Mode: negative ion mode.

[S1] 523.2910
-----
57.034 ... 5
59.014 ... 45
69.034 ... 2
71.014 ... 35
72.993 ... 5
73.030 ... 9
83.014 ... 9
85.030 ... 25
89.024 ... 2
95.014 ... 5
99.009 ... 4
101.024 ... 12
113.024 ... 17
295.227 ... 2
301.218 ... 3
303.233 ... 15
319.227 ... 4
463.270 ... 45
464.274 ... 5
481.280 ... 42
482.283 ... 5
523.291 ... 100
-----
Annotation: Ion formula C28H43O9-; adduct and structure open. Confidence 0.99. CE 27.5.
Peak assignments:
  m/z 57.034 C3H5O-
  m/z 59.014 C2H3O2-
  m/z 69.034 C4H5O-
  m/z 71.014 C3H3O2-
  m/z 72.993 C2HO3-
  m/z 73.030 C3H5O2-
  m/z 83.014 C4H3O2-
  m/z 85.030 C4H5O2-
  m/z 89.024 C3H5O3-
  m/z 95.014 C5H3O2-
  m/z 99.009 C4H3O3-
  m/z 101.024 C4H5O3-
  m/z 113.024 C5H5O3-
  m/z 301.218 C20H29O2-
  m/z 523.291 C28H43O9- (precursor)

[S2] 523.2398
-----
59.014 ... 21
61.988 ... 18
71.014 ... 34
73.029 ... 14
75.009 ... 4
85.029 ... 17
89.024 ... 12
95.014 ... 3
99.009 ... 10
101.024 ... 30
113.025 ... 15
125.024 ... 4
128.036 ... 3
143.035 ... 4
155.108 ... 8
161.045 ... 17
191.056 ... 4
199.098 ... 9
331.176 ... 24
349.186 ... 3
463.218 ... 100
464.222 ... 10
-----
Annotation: Ion formula C23H39O13-; adduct and structure open. Confidence 1.00. CE 27.5.
Peak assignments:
  m/z 59.014 C2H3O2-
  m/z 71.014 C3H3O2-
  m/z 73.029 C3H5O2-
  m/z 75.009 C2H3O3-
  m/z 85.029 C4H5O2-
  m/z 89.024 C3H5O3-
  m/z 99.009 C4H3O3-
  m/z 101.024 C4H5O3-
  m/z 113.025 C5H5O3-
  m/z 125.024 C6H5O3-
  m/z 143.035 C6H7O4-
  m/z 155.108 C9H15O2-
  m/z 161.045 C6H9O5-
  m/z 199.098 C10H15O4-
  m/z 331.176 C16H27O7-

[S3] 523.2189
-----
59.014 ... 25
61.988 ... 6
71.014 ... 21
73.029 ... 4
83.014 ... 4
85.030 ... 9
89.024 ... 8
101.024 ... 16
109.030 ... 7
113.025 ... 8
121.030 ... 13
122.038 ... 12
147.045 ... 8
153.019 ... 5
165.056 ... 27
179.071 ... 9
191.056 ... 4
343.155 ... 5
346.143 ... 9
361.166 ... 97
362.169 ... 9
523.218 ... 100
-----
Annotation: Tentatively Secoisolariciresinol monoglucoside, COc1cc(CC(CO)C(COC2OC(CO)C(O)C(O)C2O)Cc2ccc(O)c(OC)c2)ccc1O or a related isomer (C26H36O11, [M-H]-). Class: Lignan glycosides. Confidence 0.56. CE 27.5.
Peak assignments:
  m/z 59.014 C2H3O2-
  m/z 71.014 C3H3O2-
  m/z 73.029 C3H5O2-
  m/z 85.030 C4H5O2-
  m/z 89.024 C3H5O3-
  m/z 101.024 C4H5O3-
  m/z 109.030 C6H5O2-
  m/z 113.025 C5H5O3-
  m/z 121.030 C7H5O2-
  m/z 122.038 C7H6O2-•
  m/z 147.045 C9H7O2-
  m/z 153.019 C7H5O4-
  m/z 165.056 C9H9O3-
  m/z 179.071 C10H11O3-
  m/z 361.166 C20H25O6-
  m/z 523.218 C26H35O11- (precursor)
Chance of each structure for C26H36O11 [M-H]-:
  Secoisolariciresinol monoglucoside, COc1cc(CC(CO)C(COC2OC(CO)C(O)C(O)C2O)Cc2ccc(O)c(OC)c2)ccc1O (0.56)
  not listed (0.44)

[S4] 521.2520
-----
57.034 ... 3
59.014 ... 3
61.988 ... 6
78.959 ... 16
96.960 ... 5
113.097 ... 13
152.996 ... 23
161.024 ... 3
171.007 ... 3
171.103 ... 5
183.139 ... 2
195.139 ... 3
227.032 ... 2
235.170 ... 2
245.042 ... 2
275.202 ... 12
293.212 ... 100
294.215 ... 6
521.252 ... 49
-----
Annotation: Tentatively the lipid LPG 18:3;O (C24H43O10P, [M-H]-). Confidence 0.88. CE 27.5.
Peak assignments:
  m/z 78.959 O3P-
  m/z 113.097 C7H13O-
  m/z 152.996 C3H6O5P-
  m/z 171.103 C9H15O3-
  m/z 275.202 C18H27O2-
  m/z 293.212 C18H29O3-
  m/z 521.252 C24H42O10P- (precursor)

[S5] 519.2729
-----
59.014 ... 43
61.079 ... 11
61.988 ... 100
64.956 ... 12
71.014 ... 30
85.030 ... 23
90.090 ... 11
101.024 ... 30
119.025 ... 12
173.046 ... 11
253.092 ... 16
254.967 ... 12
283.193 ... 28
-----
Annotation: Fragments with one fitting formula: 173.046 C7H9O5-, 101.024 C4H5O3-, 85.030 C4H5O2-, 71.014 C3H3O2-, 59.014 C2H3O2-. CE 27.5.

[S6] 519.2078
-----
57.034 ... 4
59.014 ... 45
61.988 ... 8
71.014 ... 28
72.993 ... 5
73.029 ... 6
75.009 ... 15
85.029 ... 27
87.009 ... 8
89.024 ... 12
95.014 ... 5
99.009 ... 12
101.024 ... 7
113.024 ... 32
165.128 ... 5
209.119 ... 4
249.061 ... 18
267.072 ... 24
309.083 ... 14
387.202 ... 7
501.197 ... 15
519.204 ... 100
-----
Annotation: Fragments with one fitting formula: 113.024 C5H5O3-, 101.024 C4H5O3-, 99.009 C4H3O3-, 95.014 C5H3O2-, 89.024 C3H5O3-, 87.009 C3H3O3-, 85.029 C4H5O2-, 75.009 C2H3O3-, 73.029 C3H5O2-, 72.993 C2HO3-, 71.014 C3H3O2-, 59.014 C2H3O2-, 57.034 C3H5O-. Often a marker: 113.024 (hexuronic acid or hexose fragment), 89.024 (lactate); isomers are possible. CE 27.5.

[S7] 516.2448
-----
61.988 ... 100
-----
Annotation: Ion formula probably C24H38NO11-. Confidence 0.65. CE 27.5.

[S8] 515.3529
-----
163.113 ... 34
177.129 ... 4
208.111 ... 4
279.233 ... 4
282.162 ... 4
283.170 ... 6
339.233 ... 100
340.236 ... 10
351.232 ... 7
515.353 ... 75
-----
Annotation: C35H47O3-; most likely C35H48O3 as [M-H]-. No structure assigned. CE 27.5.

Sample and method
Organism listed for the study: Lycium chinense
Acquired on: Q Exactive
Title: Reference metabolome of Lycium chinense, several tissues, redundant spectra removed
